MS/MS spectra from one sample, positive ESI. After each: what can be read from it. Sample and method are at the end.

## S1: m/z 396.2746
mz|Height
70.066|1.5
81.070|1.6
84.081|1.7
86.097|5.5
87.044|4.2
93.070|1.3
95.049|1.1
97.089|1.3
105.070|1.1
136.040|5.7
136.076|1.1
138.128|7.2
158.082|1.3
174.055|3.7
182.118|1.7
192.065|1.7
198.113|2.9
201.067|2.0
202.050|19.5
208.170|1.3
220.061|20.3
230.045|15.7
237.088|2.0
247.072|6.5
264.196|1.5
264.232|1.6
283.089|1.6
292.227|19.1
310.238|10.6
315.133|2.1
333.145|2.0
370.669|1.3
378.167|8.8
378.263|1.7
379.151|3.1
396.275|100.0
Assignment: Best ion formula, uncertain: C22H38NO5+. It comes off at 528 s.

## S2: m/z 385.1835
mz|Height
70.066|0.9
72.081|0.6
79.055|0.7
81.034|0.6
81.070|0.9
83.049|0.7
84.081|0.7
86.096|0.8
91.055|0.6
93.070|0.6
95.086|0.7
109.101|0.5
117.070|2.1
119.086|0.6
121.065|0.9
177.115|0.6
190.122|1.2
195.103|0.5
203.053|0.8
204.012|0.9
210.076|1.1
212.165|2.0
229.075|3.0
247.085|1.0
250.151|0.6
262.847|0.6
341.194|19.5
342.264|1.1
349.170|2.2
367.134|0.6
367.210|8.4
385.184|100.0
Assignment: Precursor loses CO2 to 341.194. Small ions: 117.070 C9H9+. It comes off at 529 s.

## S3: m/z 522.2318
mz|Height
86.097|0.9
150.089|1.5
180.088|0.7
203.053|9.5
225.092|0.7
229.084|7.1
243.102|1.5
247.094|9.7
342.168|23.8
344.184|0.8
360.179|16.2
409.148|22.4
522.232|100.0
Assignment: Ion C24H37NNaO10+, likely [M+Na]+ of C24H37NO10; structure open. Estimated probability 0.90. It comes off at 531 s.
Annotated peaks: 150.089 C7H13NNaO+ | 203.053 C6H12NaO6+ | 229.084 C12H14NaO3+ | 243.102 C15H15O3+ | 247.094 C12H16NaO4+ | 342.168 C18H25NNaO4+ (loss of C6H12O6) | 360.179 C18H27NNaO5+ (loss of C6H10O5) | 409.148 C18H26NaO9+ (loss of C6H11NO) | 522.232 C24H37NNaO10+ precursor

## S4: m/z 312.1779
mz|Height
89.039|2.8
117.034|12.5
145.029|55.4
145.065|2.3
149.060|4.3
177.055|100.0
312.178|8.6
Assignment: Composition C14H27NNaO5+; not identified further. This ion alone may not settle the call. Much of the strong signal is not assigned to this ion. It comes off at 534 s.

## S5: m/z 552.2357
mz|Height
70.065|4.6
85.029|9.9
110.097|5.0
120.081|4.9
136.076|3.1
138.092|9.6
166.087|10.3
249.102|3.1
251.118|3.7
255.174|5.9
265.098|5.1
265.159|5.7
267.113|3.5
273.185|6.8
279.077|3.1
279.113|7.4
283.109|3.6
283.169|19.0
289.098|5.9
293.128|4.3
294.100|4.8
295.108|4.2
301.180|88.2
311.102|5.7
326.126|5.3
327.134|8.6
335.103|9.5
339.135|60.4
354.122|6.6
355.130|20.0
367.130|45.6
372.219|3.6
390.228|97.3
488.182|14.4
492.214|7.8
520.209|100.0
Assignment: Ion C29H34N3O8+, likely [M+H]+ of C29H33N3O8; structure open. This scan alone may not settle the call. Estimated probability 0.71. It comes off at 536 s.
Annotated peaks: 70.065 C4H8N+ | 85.029 C4H5O2+ | 110.097 C7H12N+ | 120.081 C8H10N+ | 138.092 C8H12NO+ | 166.087 C9H12NO2+ | 255.174 C18H23O+ | 265.098 C16H13N2O2+ | 265.159 C19H21O+ | 273.185 C18H25O2+ | 279.113 C17H15N2O2+ | 283.169 C19H23O2+ | 289.098 C18H13N2O2+ | 293.128 C18H17N2O2+ | 295.108 C17H15N2O3+ | 301.180 C19H25O3+ | 311.102 C17H15N2O4+ | 327.134 C18H19N2O4+ | 335.103 C19H15N2O4+ | 339.135 C19H19N2O4+ | 355.130 C19H19N2O5+ (loss of C10H15NO3) | 367.130 C20H19N2O5+ (loss of C9H15NO3) | 488.182 C27H26N3O6+ (loss of C2H8O2) | 492.214 C27H30N3O6+ (loss of C2H4O2) | 520.209 C28H30N3O7+ (loss of CH4O)

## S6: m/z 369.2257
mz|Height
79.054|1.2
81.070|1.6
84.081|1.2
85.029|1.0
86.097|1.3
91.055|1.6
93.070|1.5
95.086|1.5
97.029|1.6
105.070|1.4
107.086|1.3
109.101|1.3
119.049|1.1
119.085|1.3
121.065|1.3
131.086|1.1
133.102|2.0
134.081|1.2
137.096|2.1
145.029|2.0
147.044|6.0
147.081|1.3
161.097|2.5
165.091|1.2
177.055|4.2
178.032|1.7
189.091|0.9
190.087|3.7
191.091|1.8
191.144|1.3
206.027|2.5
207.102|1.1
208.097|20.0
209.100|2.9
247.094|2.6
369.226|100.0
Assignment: Small ions: 134.081 C5H12NO3+, 133.102 C10H13+, 131.086 C10H11+, 121.065 C8H9O+, 119.085 C9H11+, 109.101 C8H13+, 107.086 C8H11+, 105.070 C8H9+, 97.029 C5H5O2+, 95.086 C7H11+, 93.070 C7H9+, 91.055 C7H7+, 86.097 C5H12N+, 85.029 C4H5O2+, 84.081 C5H10N+, 81.070 C6H9+, 79.054 C6H7+. It comes off at 540 s.

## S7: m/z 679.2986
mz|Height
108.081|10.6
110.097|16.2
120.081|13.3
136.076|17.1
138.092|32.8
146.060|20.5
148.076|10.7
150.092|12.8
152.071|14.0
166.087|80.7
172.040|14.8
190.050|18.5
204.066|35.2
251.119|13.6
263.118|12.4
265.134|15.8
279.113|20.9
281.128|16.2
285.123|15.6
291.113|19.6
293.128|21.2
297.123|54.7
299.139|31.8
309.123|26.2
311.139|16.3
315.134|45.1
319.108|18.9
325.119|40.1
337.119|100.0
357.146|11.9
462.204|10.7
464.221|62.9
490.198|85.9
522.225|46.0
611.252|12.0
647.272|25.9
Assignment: [M+H]+ of C35H42N4O10; best candidate, uncertain: Hv-NCC-1, COC(=O)C1C(=O)c2c([nH]c(Cc3[nH]c(C=O)c(C)c3CCO)c2C)C1c1[nH]c(CC2NC(=O)C(C(O)CO)=C2C)c(C)c1CCC(=O)O. Estimated probability 0.58. It comes off at 540 s.
Structure candidates for C35H42N4O10 [M+H]+, most likely first: Hv-NCC-1, COC(=O)C1C(=O)c2c([nH]c(Cc3[nH]c(C=O)c(C)c3CCO)c2C)C1c1[nH]c(CC2NC(=O)C(C(O)CO)=C2C)c(C)c1CCC(=O)O: 0.58 | something else: 0.42
Annotated peaks: 108.081 C7H10N+ | 110.097 C7H12N+ | 120.081 C8H10N+ | 136.076 C8H10NO+ | 138.092 C8H12NO+ | 146.060 C9H8NO+ | 148.076 C9H10NO+ | 150.092 C9H12NO+ | 152.071 C8H10NO2+ | 166.087 C9H12NO2+ | 172.040 C10H6NO2+ | 190.050 C10H8NO3+ | 204.066 C11H10NO3+ | 251.119 C16H15N2O+ | 263.118 C17H15N2O+ | 265.134 C17H17N2O+ | 279.113 C17H15N2O2+ | 281.128 C17H17N2O2+ | 285.123 C16H17N2O3+ | 291.113 C18H15N2O2+ | 293.128 C18H17N2O2+ | 297.123 C17H17N2O3+ | 299.139 C17H19N2O3+ | 309.123 C18H17N2O3+ | 311.139 C18H19N2O3+ | 315.134 C17H19N2O4+ | 319.108 C19H15N2O3+ | 325.119 C18H17N2O4+ | 337.119 C19H17N2O4+ | 357.146 C19H21N2O5+ | 462.204 C26H28N3O5+ | 490.198 C27H28N3O6+ (loss of C8H15NO4) | 522.225 C28H32N3O7+ (loss of C7H11NO3) | 611.252 C34H35N4O7+ (loss of CH8O3) | 647.272 C34H39N4O9+ (loss of CH4O)

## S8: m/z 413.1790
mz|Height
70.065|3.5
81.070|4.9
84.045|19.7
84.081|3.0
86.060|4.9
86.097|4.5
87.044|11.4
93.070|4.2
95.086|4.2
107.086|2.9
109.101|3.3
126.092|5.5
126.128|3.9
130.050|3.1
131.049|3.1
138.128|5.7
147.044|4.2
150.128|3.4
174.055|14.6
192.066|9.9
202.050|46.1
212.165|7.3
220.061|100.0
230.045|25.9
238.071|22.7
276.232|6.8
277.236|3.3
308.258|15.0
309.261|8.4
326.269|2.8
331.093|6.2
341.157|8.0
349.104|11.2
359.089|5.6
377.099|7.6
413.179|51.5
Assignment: Best ion formula, uncertain: C20H29O9+. This scan alone may not settle the call. It comes off at 542 s.

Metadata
Species: Solanum lycopersicum
Acquired on: Q Exactive
Preparation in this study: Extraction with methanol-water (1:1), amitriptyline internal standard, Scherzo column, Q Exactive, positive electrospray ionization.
Extract: methanol-water (1:1)
Material: Endocarp
Method: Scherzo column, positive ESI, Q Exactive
Study: Tomato Endophyte Positive Mode
MassIVE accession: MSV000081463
